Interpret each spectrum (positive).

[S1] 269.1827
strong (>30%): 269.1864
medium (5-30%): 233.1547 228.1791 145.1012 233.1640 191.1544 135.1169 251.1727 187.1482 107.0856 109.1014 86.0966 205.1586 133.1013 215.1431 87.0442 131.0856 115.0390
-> Mass differences fit H2O to 251.1727. By mass alone: 87.0442 C4H7O2+, 86.0966 C5H12N+. No confident formula. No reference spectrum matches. Eluted at 7.2 min.

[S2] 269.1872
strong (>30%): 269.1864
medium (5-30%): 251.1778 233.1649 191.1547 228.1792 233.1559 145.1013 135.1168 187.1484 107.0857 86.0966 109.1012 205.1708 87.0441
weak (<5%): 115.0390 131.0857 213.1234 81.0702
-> Best ion formula, uncertain: C14H25N2O3+. This scan alone may not settle the call. Estimated probability 0.65. Eluted at 7.2 min.
Annotated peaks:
m/z 269.1864 C14H25N2O3+ precursor
m/z 233.1649 C14H21N2O+ (2 H2O lost)
m/z 213.1234 C10H17N2O3+ (C4H8 lost)
m/z 205.1708 C13H21N2+ (CH2O2 + H2O lost)
m/z 191.1547 C12H19N2+ (C2H6O3 lost)
m/z 145.1013 C11H13+ (C3H12N2O3 lost)
m/z 135.1168 C10H15+ (C4H10N2O3 lost)
m/z 131.0857 C10H11+ (C4H14N2O3 lost)
m/z 115.0390 C5H7O3+ (C9H18N2 lost)
m/z 109.1012 C8H13+ (C6H12N2O3 lost)
m/z 107.0857 C8H11+ (C6H14N2O3 lost)
m/z 87.0441 C4H7O2+ (C10H18N2O lost)
m/z 86.0966 C5H12N+ (C9H13NO3 lost)
m/z 81.0702 C6H9+ (C8H16N2O3 lost)

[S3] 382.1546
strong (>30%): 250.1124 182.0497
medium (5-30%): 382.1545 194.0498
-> Likely CSc1nc(NCC=C(C)C)c2ncn(C3OC(CO)C(O)C3O)c2n1 (C16H23N5O4S, [M+H]+). Class: Purine nucleosides. Estimated probability 0.74. Eluted at 6.9 min.
Annotated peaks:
m/z 382.1545 C16H24N5O4S+ precursor
m/z 250.1124 C11H16N5S+ (C5H8O4 lost)
m/z 194.0498 C7H8N5S+ (C9H16O4 lost)
m/z 182.0497 C6H8N5S+
Candidates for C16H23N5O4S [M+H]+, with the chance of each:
CSc1nc(NCC=C(C)C)c2ncn(C3OC(CO)C(O)C3O)c2n1: 0.74
other: 0.26

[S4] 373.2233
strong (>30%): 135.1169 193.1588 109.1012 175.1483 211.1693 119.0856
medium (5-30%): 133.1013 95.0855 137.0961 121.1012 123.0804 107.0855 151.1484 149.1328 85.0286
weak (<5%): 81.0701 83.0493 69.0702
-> C19H33O7+; most likely C19H32O7 as [M+H]+. No structure assigned. Class: Fatty Acyls. Estimated probability 0.98. Eluted at 6.6 min.
Annotated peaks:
m/z 211.1693 C13H23O2+ (C6H10O5 lost)
m/z 193.1588 C13H21O+ (C6H12O6 lost)
m/z 175.1483 C13H19+ (C6H14O7 lost)
m/z 151.1484 C11H19+
m/z 149.1328 C11H17+
m/z 137.0961 C9H13O+
m/z 135.1169 C10H15+
m/z 133.1013 C10H13+
m/z 123.0804 C8H11O+
m/z 121.1012 C9H13+
m/z 119.0856 C9H11+
m/z 109.1012 C8H13+
m/z 107.0855 C8H11+
m/z 95.0855 C7H11+
m/z 85.0286 C4H5O2+
m/z 83.0493 C5H7O+
m/z 81.0701 C6H9+
m/z 69.0702 C5H9+
Candidates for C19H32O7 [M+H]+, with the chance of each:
CC1=CC(=O)CC(C)(C)C1CCC(C)OC1OC(CO)C(O)C(O)C1O: 0.12
other: 0.88

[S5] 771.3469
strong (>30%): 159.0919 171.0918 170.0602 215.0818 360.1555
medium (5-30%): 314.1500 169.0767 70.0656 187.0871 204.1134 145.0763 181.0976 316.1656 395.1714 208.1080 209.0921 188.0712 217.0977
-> By mass alone: 171.0918 C11H11N2+, 169.0767 C11H9N2+, 159.0919 C10H11N2+, 145.0763 C9H9N2+, 70.0656 C4H8N+. No confident formula. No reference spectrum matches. Eluted at 7.1 min.

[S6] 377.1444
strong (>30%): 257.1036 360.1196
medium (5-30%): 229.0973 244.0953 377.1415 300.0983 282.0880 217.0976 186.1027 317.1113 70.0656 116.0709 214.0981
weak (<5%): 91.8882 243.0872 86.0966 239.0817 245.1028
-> Likely Riboflavin, Cc1cc2nc3c(=O)[nH]c(=O)nc-3n(CC(O)C(O)C(O)CO)c2cc1C (C17H20N4O6, [M+H]+). Estimated probability 0.81. Eluted at 6.4 min.
Annotated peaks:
m/z 377.1415 C17H21N4O6+ precursor
m/z 360.1196 C17H18N3O6+ (NH3 lost)
m/z 300.0983 C15H14N3O4+ (C2H7NO2 lost)
m/z 282.0880 C15H12N3O3+ (C2H9NO3 lost)
m/z 257.1036 C13H13N4O2+ (C4H8O4 lost)
m/z 239.0817 C14H11N2O2+ (C3H10N2O4 lost)
m/z 229.0973 C13H13N2O2+ (C4H8N2O4 lost)
m/z 217.0976 C12H13N2O2+ (C5H8N2O4 lost)
m/z 214.0981 C12H12N3O+ (C5H9NO5 lost)
m/z 186.1027 C11H12N3+ (C6H9NO6 lost)
m/z 116.0709 C5H10NO2+
m/z 86.0966 C5H12N+
m/z 70.0656 C4H8N+
Candidates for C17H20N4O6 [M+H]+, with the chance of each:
Riboflavin, Cc1cc2nc3c(=O)[nH]c(=O)nc-3n(CC(O)C(O)C(O)CO)c2cc1C: 0.81
other: 0.19

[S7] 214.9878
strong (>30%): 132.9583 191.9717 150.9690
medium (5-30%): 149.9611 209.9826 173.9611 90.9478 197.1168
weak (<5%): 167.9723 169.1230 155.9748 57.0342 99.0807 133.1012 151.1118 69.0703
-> Reads as inorganic or metal-containing ion. Estimated probability 0.80. Eluted at 6.8 min.

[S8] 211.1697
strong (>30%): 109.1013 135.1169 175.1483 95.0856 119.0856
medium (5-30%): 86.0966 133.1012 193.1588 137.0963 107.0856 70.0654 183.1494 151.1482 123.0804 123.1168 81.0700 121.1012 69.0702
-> Mass differences fit H2O to 193.1588, 2 H2O to 175.1483, C2H4O2 to 151.1482. By mass alone: 151.1482 C11H19+, 137.0963 C9H13O+, 135.1169 C10H15+, 123.1168 C9H15+, 123.0804 C8H11O+, 121.1012 C9H13+, 109.1013 C8H13+, 107.0856 C8H11+, 95.0856 C7H11+, 81.0700 C6H9+, 69.0702 C5H9+. No confident formula. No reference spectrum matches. Eluted at 6.6 min.

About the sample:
Source given for the study: 818|Bacteroides thetaiotaomicron
Mass spectrometer: Q Exactive
Preparation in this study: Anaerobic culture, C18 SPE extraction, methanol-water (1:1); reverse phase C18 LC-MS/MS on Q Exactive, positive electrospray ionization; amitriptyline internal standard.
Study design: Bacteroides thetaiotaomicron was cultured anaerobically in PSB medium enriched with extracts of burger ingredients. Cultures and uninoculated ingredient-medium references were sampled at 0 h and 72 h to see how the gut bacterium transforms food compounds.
Extract: C18 SPE, methanol-water (1:1)
Medium: PSB
Method: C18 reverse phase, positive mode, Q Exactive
Time: 72 h
Treatment: Fries extract
Study: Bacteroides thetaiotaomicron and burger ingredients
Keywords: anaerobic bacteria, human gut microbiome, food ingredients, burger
